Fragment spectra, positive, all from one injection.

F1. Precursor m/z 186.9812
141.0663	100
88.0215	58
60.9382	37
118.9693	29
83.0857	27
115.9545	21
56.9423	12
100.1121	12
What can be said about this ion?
No formula scored well. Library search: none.

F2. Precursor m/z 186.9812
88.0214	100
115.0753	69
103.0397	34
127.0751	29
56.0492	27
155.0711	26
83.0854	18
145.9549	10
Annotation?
No formula scored well. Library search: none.

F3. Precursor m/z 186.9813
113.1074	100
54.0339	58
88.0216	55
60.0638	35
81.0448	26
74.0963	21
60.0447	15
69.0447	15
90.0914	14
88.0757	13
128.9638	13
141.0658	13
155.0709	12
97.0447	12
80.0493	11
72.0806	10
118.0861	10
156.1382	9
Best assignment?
No formula scored well. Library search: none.

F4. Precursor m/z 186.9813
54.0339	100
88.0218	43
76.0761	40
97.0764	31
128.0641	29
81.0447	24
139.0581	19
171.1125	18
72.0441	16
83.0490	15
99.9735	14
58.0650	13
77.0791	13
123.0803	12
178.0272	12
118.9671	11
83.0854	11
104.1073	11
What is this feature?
No formula scored well. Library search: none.

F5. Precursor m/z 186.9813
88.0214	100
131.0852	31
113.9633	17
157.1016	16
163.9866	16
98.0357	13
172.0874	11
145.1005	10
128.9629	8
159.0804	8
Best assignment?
No formula scored well. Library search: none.

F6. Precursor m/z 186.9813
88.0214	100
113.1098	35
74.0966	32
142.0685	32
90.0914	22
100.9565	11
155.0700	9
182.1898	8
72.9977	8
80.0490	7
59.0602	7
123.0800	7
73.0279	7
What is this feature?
No formula scored well. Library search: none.

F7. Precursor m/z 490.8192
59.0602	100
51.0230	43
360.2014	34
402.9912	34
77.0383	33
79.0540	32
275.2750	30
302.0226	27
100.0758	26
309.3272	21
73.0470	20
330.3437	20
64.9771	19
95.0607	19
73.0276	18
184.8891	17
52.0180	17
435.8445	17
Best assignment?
Low-mass fragments fit 100.0758 C5H10NO+, 95.0607 C5H7N2+, 79.0540 C6H7+, 77.0383 C6H5+, 73.0276 C3H5O2+, 59.0602 C2H7N2+, 52.0180 C3H2N+, 51.0230 C4H3+. No formula scored well. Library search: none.

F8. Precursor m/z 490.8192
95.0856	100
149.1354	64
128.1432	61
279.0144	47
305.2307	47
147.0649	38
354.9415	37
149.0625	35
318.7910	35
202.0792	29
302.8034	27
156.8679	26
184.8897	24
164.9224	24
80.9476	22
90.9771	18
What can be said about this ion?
Low-mass fragments fit 128.1432 C8H18N+, 95.0856 C7H11+. No formula scored well. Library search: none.

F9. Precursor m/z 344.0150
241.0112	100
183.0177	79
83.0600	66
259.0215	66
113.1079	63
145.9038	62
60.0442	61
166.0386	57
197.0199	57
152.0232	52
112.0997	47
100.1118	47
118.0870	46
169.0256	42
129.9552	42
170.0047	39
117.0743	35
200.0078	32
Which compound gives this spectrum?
Low-mass fragments fit 113.1079 C6H13N2+, 100.1118 C6H14N+, 83.0600 C4H7N2+, 60.0442 C2H6NO+. No formula scored well. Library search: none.

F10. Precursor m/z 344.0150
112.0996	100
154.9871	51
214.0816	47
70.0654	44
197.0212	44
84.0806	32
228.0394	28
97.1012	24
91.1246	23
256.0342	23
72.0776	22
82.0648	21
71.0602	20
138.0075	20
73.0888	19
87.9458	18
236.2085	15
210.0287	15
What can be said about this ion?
Low-mass fragments fit 97.1012 C7H13+, 84.0806 C5H10N+, 82.0648 C5H8N+, 71.0602 C3H7N2+, 70.0654 C4H8N+. Often a marker: 84.0806 (lysine or pipecolate immonium), 70.0654 (proline immonium); isomers are possible. No formula scored well. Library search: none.

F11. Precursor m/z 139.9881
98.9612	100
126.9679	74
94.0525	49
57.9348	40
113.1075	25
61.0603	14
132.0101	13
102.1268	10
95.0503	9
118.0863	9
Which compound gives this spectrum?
No formula scored well. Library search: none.

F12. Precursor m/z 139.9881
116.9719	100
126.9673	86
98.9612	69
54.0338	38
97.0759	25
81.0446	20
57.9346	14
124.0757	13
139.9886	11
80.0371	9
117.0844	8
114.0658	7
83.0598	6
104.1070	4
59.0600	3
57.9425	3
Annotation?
No formula scored well. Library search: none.

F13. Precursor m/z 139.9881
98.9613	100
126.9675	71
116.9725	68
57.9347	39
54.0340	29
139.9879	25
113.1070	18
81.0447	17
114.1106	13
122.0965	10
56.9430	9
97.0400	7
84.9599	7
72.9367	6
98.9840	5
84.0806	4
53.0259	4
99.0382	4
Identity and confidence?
No formula scored well. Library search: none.

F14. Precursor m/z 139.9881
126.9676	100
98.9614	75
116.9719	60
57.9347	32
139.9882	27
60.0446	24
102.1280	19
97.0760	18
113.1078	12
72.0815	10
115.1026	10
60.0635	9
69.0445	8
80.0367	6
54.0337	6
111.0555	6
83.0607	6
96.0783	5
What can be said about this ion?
No formula scored well. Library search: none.

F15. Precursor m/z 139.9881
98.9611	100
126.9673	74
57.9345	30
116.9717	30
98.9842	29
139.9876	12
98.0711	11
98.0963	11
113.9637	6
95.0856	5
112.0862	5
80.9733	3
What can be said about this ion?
Likely inorganic or metal-containing ion.

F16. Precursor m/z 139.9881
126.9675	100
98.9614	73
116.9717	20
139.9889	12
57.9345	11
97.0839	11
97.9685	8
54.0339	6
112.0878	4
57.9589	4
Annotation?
Likely inorganic or metal-containing ion.

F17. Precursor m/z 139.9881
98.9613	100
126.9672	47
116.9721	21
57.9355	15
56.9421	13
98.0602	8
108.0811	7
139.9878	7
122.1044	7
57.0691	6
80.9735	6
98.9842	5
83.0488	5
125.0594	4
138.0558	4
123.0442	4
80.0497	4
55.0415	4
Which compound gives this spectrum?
Likely inorganic or metal-containing ion.

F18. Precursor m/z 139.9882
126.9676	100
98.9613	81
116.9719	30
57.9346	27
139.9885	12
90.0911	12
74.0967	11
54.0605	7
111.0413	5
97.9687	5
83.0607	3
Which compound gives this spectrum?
Likely inorganic or metal-containing ion.

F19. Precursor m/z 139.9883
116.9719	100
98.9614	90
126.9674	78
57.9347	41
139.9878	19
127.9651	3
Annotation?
Likely inorganic or metal-containing ion.

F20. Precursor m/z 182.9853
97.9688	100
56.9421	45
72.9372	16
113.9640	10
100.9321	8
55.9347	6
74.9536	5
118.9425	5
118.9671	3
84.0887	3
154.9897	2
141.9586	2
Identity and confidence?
Reads as iron adduct ion (FeC5H7N2O2+).

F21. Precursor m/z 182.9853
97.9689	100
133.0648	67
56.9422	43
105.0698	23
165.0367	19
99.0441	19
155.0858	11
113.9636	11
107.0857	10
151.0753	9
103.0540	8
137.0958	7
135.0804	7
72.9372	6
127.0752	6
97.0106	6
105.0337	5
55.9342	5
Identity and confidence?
No formula scored well. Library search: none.

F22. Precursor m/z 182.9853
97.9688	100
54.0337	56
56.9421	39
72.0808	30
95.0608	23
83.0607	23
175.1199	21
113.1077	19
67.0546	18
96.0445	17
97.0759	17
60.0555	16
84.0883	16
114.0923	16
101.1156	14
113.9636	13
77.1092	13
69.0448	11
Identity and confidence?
No formula scored well. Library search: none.

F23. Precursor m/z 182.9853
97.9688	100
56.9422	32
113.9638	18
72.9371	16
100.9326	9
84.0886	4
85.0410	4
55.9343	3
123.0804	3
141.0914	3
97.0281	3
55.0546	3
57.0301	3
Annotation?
Reads as iron adduct ion (FeC5H7N2O2+).

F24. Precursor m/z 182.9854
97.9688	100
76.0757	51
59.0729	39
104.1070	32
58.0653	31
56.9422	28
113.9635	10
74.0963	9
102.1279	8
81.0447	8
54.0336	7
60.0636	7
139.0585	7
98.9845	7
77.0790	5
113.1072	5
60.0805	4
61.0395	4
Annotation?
No formula scored well. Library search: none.

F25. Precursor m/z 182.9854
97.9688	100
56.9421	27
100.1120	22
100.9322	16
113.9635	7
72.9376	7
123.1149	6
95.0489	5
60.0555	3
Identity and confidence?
Reads as iron adduct ion (FeC5H7N2O2+).
